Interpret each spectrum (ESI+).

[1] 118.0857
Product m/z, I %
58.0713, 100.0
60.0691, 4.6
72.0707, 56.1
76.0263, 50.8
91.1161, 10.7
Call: Best ion formula, uncertain: C5H12NO2+. This scan alone may not settle the call. Some main peaks are unassigned, so the spectrum may be mixed. Elutes at 1.9 min.

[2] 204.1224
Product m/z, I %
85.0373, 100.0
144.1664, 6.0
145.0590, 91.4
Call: Composition C9H18NO4+; not identified further. This scan alone may not settle the call. Elutes at 2.1 min.

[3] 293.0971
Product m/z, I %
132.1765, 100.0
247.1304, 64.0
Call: Composition C10H17N2O8+; not identified further. This scan alone may not settle the call. Some main peaks are unassigned, so the spectrum may be mixed. Elutes at 2.0 min.

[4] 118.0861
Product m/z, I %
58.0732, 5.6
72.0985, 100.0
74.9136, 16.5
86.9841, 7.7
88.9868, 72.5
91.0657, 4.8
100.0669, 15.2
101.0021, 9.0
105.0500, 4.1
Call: Composition C5H12NO2+; not identified further. Some main peaks are unassigned, so the spectrum may be mixed. Elutes at 1.3 min.

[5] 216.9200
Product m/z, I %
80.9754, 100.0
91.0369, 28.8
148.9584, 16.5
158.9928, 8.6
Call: Reads as inorganic or metal-containing ion. (p = 0.80). Elutes at 1.8 min.

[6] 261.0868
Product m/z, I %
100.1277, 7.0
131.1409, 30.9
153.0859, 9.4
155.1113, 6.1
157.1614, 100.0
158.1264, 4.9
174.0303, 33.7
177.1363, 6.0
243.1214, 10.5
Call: Composition C8H18N2NaO4S+; not identified further. This scan alone may not settle the call. Some main peaks are unassigned, so the spectrum may be mixed. Elutes at 1.9 min.

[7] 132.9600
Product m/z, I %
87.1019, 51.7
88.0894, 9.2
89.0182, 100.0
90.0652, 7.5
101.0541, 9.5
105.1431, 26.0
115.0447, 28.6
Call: Reads as inorganic or metal-containing ion. This scan alone may not settle the call. (p = 0.78). Elutes at 3.2 min.

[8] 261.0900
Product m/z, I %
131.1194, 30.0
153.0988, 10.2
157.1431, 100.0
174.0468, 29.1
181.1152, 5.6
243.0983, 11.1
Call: Best ion formula, uncertain: C8H18N2NaO4S+. This scan alone may not settle the call. Some main peaks are unassigned, so the spectrum may be mixed. Elutes at 1.9 min.

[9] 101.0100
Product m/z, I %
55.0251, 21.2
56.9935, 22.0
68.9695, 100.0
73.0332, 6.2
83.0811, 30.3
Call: Reads as inorganic or metal-containing ion. This scan alone may not settle the call. (p = 0.78). Elutes at 1.5 min.

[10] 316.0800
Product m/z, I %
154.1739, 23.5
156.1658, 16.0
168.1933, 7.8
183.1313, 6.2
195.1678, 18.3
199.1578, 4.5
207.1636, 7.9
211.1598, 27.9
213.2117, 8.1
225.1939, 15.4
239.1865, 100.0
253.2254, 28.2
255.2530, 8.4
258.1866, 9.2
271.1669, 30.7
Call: Best ion formula, uncertain: C10H16N2NaO8+. What was isolated is the M+1 isotope of that ion. Elutes at 2.0 min.

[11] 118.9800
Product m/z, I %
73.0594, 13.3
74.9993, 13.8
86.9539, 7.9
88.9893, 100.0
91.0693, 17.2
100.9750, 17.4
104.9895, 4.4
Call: Reads as inorganic or metal-containing ion. (p = 0.80). Elutes at 1.1 min.

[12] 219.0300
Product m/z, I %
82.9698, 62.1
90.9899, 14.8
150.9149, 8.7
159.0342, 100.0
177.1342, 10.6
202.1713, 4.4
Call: Reads as inorganic or metal-containing ion. This scan alone may not settle the call. (p = 0.78). Elutes at 1.8 min.

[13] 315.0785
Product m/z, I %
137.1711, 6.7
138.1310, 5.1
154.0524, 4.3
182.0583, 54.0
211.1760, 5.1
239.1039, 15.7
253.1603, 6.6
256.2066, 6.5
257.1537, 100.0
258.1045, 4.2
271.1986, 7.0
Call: Best ion formula, uncertain: C10H16N2NaO8+. This scan alone may not settle the call. Some main peaks are unassigned, so the spectrum may be mixed. Elutes at 2.3 min.

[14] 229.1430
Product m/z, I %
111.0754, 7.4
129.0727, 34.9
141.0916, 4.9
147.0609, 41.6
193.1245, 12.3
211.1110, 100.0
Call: Best ion formula, uncertain: C12H21O4+. This scan alone may not settle the call. Some main peaks are unassigned, so the spectrum may be mixed. Elutes at 1.4 min.

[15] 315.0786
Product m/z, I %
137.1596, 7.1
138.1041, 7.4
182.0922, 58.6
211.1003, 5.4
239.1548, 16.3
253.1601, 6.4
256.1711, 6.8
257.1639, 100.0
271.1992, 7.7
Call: Best ion formula, uncertain: C10H16N2NaO8+. This scan alone may not settle the call. Some main peaks are unassigned, so the spectrum may be mixed. Elutes at 1.9 min.

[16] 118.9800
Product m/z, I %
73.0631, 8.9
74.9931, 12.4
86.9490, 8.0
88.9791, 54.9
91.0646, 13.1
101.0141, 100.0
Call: Reads as inorganic or metal-containing ion. This scan alone may not settle the call. (p = 0.78). Elutes at 1.5 min.

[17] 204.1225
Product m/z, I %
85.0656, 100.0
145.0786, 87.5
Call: Best ion formula, uncertain: C9H18NO4+. This scan alone may not settle the call. (p = 0.80). Elutes at 2.6 min.
Peak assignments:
  85.0656: C5H9O+

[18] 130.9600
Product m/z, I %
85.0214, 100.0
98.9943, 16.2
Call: Reads as inorganic or metal-containing ion. This scan alone may not settle the call. (p = 0.78). Elutes at 1.7 min.

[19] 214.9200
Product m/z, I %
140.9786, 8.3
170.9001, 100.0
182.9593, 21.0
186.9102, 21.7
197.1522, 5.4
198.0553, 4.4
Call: Reads as inorganic or metal-containing ion. (p = 0.80). Elutes at 1.7 min.

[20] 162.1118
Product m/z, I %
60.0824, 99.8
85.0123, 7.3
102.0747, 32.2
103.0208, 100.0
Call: Best ion formula, uncertain: C7H16NO3+. Some main peaks are unassigned, so the spectrum may be mixed. Elutes at 2.0 min.

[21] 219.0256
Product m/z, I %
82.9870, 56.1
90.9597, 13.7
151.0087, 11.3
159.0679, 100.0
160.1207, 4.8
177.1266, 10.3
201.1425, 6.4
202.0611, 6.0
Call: Reads as inorganic or metal-containing ion. This scan alone may not settle the call. (p = 0.78). Elutes at 1.8 min.

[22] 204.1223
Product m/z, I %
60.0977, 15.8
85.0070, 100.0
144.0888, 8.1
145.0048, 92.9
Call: Composition C9H18NO4+; not identified further. This scan alone may not settle the call. Some main peaks are unassigned, so the spectrum may be mixed. Elutes at 2.0 min.

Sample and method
Mass spectrometer: LTQ Orbitrap Velos (Thermo Scientific)
Preparation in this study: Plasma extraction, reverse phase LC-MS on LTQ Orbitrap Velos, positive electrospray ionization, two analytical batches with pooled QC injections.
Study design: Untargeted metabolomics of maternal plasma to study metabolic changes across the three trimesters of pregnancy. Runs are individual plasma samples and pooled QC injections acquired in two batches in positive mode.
Run details: run type: pooled QC
Project: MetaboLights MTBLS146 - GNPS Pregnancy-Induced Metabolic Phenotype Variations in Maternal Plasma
Tags: Homo sapiens
MassIVE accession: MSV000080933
